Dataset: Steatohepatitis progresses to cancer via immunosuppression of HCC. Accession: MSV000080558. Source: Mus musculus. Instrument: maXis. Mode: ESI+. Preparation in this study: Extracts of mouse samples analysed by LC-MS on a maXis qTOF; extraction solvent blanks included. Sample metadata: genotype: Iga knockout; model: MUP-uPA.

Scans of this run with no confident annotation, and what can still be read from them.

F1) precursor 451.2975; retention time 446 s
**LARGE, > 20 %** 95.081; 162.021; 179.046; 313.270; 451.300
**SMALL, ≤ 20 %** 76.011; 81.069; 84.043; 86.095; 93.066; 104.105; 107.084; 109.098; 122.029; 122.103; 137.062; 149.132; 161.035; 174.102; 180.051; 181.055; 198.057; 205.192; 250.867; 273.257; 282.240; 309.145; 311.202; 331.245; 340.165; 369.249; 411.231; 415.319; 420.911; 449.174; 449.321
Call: Best ion formula, uncertain: C25H43N2O3S+. This scan alone may not settle the call. Estimated probability 0.80.
Ranked candidates for C25H42N2O3S [M+H]+: S-[(2E,6E,10E)-geranylgeranyl]-cysteinylglycine, CC(C)=CCCC(C)=CCCC(C)=CCCC(C)=CCSCC(N)C(=O)NCC(=O)O: 27%; something else: 73%
Assigned peaks: 451.300 C25H43N2O3S+ precursor; 331.245 C22H35S+; 311.202 C18H31O2S+; 273.257 C20H33+; 205.192 C10H25N2O2+; 198.057 C9H12NO2S+; 179.046 C8H7N2O3+; 162.021 C5H8NO3S+; 161.035 C8H5N2O2+; 149.132 C11H17+; 137.062 C5H13O2S+; 93.066 C2H9N2O2+; 81.069 C6H9+

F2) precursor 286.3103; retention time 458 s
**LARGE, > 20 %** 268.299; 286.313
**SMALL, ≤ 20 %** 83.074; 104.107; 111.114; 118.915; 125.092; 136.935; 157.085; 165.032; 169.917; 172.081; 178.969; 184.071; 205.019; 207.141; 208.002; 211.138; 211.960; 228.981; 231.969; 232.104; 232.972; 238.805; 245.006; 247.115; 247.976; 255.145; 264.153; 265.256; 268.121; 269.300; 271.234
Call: Ranked ion formulas (unconfirmed): C18H40NO+ (score 0.69, explains 25%). Top candidate: [M+H]+ of C18H39NO. If C18H40NO+: fragments: 268.299 C18H38N+, 104.107 C5H14NO+. Neutral losses: H2O to 268.299.

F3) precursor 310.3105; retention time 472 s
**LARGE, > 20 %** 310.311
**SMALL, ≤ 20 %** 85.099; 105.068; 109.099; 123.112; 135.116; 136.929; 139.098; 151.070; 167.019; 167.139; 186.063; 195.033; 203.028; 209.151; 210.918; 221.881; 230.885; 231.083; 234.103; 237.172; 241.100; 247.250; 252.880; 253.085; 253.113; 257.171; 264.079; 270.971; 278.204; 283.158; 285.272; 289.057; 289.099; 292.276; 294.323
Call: Best ion formula, uncertain: C20H40NO+. This scan alone may not settle the call.

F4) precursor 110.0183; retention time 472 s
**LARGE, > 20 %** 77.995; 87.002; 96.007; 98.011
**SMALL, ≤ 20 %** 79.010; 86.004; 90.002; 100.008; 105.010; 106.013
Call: Likely magnesium adduct ion: MgC2H7O2Na+. Estimated probability 0.81.

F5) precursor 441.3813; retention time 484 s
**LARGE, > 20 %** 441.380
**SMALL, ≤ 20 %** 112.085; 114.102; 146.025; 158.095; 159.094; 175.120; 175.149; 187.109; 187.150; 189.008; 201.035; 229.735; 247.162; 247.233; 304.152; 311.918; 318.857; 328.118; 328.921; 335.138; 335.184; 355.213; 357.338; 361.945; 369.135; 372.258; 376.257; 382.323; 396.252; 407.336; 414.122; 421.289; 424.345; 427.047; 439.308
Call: Best ion formula, uncertain: C24H49N4O3+. This scan alone may not settle the call.

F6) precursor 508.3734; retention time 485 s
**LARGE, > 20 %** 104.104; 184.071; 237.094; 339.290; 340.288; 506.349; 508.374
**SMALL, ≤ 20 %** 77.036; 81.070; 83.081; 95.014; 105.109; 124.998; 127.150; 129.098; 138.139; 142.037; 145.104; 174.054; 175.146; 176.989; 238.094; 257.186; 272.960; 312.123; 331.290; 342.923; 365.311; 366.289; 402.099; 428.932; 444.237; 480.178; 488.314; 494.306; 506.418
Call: Best ion formula, uncertain: C26H55NO6P+.

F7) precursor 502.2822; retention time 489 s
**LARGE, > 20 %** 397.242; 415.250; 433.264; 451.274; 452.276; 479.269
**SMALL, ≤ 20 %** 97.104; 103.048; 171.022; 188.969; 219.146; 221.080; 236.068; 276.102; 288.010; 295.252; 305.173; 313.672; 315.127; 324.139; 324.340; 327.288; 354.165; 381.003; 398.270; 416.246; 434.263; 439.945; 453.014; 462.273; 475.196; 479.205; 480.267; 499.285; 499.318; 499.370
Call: Ranked ion formulas (unconfirmed): C25H44NO7S+ (score 0.28, explains 63%).

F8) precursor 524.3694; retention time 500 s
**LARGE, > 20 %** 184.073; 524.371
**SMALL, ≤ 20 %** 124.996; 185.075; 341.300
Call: Ion formula C26H55NO7P+; adduct and structure open. This scan alone may not settle the call. Estimated probability 0.97.
Assigned peaks: 524.371 C26H55NO7P+ precursor; 184.073 C5H15NO4P+

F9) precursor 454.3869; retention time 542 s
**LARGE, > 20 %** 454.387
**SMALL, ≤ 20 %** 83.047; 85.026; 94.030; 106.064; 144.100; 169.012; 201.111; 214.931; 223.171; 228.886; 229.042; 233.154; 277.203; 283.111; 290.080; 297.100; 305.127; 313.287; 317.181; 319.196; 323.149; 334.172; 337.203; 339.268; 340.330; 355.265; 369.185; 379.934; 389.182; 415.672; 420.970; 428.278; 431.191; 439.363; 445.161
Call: Best ion formula, uncertain: C27H52NO4+. This scan alone may not settle the call.

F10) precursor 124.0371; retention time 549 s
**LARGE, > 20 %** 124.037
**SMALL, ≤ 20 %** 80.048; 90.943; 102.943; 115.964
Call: Best ion formula, uncertain: C4H7NNaO2+.

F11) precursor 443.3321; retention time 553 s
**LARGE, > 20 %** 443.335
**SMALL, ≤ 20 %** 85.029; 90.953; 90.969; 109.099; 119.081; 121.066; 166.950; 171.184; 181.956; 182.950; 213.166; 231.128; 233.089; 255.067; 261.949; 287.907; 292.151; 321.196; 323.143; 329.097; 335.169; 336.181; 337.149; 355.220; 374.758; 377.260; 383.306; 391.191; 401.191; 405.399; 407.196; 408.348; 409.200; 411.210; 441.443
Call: Small ions: 121.066 C8H9O+, 119.081 C4H11N2O2+, 85.029 C4H5O2+.

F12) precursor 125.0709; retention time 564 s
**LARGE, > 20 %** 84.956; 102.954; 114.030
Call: Best ion formula, uncertain: C6H9N2O+.

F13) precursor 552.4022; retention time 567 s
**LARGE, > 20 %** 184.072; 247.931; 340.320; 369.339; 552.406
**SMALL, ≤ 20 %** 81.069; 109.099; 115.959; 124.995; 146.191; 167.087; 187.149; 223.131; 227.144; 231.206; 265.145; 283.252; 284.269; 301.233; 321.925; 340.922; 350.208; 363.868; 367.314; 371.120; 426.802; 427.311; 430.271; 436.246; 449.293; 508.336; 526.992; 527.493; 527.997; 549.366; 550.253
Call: A weak lead: PC O-20:0, C28H58NO7P, [M+H]+.

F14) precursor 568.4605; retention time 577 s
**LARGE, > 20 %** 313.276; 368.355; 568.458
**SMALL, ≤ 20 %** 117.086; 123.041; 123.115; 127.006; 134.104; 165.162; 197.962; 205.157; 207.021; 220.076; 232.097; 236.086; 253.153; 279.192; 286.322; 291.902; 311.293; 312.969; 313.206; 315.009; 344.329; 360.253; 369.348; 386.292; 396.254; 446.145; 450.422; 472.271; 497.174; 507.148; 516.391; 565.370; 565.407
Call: Best ion formula, uncertain: C33H62NO6+. This scan alone may not settle the call.

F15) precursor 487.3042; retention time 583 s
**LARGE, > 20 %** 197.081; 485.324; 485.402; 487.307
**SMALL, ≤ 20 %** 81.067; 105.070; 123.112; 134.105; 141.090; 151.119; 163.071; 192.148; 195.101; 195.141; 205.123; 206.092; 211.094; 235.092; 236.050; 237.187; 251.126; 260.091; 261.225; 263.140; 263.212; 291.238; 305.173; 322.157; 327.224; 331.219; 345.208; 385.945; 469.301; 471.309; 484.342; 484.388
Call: Best ion formula, uncertain: C29H43O6+.
